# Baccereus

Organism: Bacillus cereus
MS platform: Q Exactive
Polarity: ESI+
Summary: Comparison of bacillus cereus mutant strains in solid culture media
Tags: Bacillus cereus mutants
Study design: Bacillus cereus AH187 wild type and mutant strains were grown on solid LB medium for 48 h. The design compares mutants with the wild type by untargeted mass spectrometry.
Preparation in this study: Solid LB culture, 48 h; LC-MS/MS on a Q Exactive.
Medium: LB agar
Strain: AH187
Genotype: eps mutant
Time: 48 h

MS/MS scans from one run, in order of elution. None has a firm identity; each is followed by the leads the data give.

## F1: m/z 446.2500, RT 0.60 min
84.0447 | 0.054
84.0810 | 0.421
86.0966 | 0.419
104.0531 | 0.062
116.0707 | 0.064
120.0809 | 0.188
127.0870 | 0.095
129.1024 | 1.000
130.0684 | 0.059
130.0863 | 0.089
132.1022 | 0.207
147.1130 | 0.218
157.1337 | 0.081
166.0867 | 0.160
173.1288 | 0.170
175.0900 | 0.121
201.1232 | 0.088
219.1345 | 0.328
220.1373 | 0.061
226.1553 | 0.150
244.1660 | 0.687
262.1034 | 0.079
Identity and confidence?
Candidate ion formulas, none certain: C20H36N3O8+ (score 0.32, explains 90%). Fragments with one fitting formula: 173.1288 C8H17N2O2+, 157.1337 C8H17N2O+, 147.1130 C6H15N2O2+, 132.1022 C6H14NO2+, 130.0863 C6H12NO2+, 129.1024 C6H13N2O+, 127.0870 C6H11N2O+, 120.0809 C8H10N+, 116.0707 C5H10NO2+, 86.0966 C5H12N+, 84.0810 C5H10N+, 84.0447 C4H6NO+.

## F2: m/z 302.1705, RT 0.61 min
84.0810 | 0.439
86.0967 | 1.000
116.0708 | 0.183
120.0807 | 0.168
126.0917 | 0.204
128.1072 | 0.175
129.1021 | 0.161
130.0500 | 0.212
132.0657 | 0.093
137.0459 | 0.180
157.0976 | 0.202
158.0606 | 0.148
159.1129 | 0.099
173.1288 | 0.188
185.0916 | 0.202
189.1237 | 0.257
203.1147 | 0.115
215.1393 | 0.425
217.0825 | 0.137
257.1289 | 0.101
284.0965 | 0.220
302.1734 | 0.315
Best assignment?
Candidate ion formulas, none certain: C13H24N3O5+ (score 0.69, explains 87%). The first would be C13H23N3O5 as [M+H]+. Under C13H24N3O5+: assigned ions: 217.0825 C8H13N2O5+, 215.1393 C10H19N2O3+, 189.1237 C8H17N2O3+, 185.0916 C8H13N2O3+, 173.1288 C8H17N2O2+, 159.1129 C7H15N2O2+, 158.0606 C10H8NO+, 157.0976 C7H13N2O2+, 132.0657 C5H10NO3+, 130.0500 C5H8NO3+, 129.1021 C6H13N2O+, 128.1072 C7H14NO+, 126.0917 C7H12NO+, 120.0807 C8H10N+, 116.0708 C5H10NO2+, 86.0967 C5H12N+, 84.0810 C5H10N+. Precursor loses C5H7NO3 to 173.1288.

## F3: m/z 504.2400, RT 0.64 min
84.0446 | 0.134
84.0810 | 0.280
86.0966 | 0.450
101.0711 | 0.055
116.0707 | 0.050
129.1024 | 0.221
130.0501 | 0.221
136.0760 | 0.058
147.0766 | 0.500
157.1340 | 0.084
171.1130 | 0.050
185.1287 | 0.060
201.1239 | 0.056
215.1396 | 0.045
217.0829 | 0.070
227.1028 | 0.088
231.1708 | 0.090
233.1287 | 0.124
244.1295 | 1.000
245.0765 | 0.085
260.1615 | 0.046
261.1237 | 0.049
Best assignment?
Candidate ion formulas, none certain: C18H38N3O13+ (score 0.38, explains 100%). Fragments with one fitting formula: 157.1340 C8H17N2O+, 147.0766 C5H11N2O3+, 136.0760 C8H10NO+, 130.0501 C5H8NO3+, 129.1024 C6H13N2O+, 116.0707 C5H10NO2+, 101.0711 C4H9N2O+, 86.0966 C5H12N+, 84.0810 C5H10N+, 84.0446 C4H6NO+.

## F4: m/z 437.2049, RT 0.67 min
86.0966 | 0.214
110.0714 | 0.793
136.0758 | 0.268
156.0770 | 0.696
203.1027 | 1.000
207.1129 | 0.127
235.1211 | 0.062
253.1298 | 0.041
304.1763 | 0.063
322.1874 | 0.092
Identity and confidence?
C20H29N4O7+; most likely C20H28N4O7 as [M+H]+. No structure assigned. Likely class: Polypeptides. A better scan would help confirm this.
Chance of each structure for C20H28N4O7 [M+H]+: 0.12 CC(NC(=O)C(N)Cc1ccc(O)cc1)C(=O)N1CCCC1C(=O)NC(CO)C(=O)O (in silico); 0.03 CC(N)C(=O)NC(Cc1ccc(O)cc1)C(=O)N1CCCC1C(=O)NC(CO)C(=O)O (in silico); 0.85 other
Annotated peaks: m/z 304.1763 C14H26NO6+; m/z 207.1129 C11H15N2O2+; m/z 203.1027 C8H15N2O4+; m/z 156.0770 C6H10N3O2+; m/z 136.0758 C8H10NO+; m/z 110.0714 C5H8N3+; m/z 86.0966 C5H12N+

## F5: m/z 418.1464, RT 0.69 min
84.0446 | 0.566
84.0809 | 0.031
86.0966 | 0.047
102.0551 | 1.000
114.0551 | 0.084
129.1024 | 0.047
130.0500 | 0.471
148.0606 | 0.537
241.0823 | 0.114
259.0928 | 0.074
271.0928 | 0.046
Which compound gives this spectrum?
C16H24N3O10+; most likely C16H23N3O10 as [M+H]+. No structure assigned.
Annotated peaks: m/z 271.0928 C11H15N2O6+; m/z 259.0928 C10H15N2O6+; m/z 241.0823 C10H13N2O5+; m/z 148.0606 C5H10NO4+; m/z 130.0500 C5H8NO3+; m/z 129.1024 C6H13N2O+; m/z 114.0551 C5H8NO2+; m/z 102.0551 C4H8NO2+; m/z 86.0966 C5H12N+; m/z 84.0446 C4H6NO+

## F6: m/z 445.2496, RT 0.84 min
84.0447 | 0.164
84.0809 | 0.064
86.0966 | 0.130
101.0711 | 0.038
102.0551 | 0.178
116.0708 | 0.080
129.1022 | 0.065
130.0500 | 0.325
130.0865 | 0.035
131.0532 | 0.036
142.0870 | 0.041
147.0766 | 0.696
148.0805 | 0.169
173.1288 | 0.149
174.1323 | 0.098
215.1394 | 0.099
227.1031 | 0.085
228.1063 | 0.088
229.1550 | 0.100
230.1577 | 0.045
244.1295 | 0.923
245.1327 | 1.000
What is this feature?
Fragments with one fitting formula: 173.1288 C8H17N2O2+, 147.0766 C5H11N2O3+, 130.0500 C5H8NO3+, 116.0708 C5H10NO2+, 102.0551 C4H8NO2+, 86.0966 C5H12N+, 84.0809 C5H10N+, 84.0447 C4H6NO+.

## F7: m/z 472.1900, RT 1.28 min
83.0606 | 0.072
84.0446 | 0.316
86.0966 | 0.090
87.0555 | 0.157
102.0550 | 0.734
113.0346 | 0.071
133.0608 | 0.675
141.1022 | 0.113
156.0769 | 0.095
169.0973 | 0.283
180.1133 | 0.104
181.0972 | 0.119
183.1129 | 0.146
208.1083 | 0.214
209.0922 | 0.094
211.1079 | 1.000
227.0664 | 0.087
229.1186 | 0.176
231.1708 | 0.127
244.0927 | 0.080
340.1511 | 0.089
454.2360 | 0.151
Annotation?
Candidate ion formulas, none certain: C24H30N3O5S+ (score 0.09, explains 96%). Fragments with one fitting formula: 156.0769 C6H10N3O2+, 113.0346 C4H5N2O2+, 102.0550 C4H8NO2+, 87.0555 C3H7N2O+, 86.0966 C5H12N+, 84.0446 C4H6NO+, 83.0606 C4H7N2+.

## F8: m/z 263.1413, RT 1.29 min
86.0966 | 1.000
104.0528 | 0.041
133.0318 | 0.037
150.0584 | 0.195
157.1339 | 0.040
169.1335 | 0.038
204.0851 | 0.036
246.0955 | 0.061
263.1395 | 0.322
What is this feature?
C11H23N2O3S+; most likely C11H22N2O3S as [M+H]+. No structure assigned. A better scan would help confirm this.
Chance of each structure for C11H22N2O3S [M+H]+: 0.12 Leu-met, CSCCC(NC(=O)C(N)CC(C)C)C(=O)O; 0.05 H-Ile-Met-OH, CCC(C)C(N)C(=O)NC(CCSC)C(=O)O; 0.83 other
Annotated peaks: m/z 150.0584 C5H12NO2S+; m/z 104.0528 C4H10NS+; m/z 86.0966 C5H12N+
